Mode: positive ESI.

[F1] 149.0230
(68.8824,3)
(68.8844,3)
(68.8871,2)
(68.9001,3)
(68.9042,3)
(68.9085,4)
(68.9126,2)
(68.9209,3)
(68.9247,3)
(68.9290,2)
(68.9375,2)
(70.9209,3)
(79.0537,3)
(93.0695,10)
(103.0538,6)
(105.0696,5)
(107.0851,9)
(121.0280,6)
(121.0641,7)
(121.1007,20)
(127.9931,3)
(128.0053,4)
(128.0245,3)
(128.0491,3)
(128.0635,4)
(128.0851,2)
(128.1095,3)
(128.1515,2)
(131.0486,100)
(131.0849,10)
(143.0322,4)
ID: Tentative composition C8H5O3+. The call may need more than this one scan. Some main peaks are unassigned, so the spectrum may be mixed. RT 5.1 min.

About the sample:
Species: Homo sapiens
Mass spectrometer: LTQ Orbitrap
Method: positive ionization, DDA, LTQ Orbitrap
Treatment: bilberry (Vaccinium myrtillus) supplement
Material: urine
Time: 120 min
Data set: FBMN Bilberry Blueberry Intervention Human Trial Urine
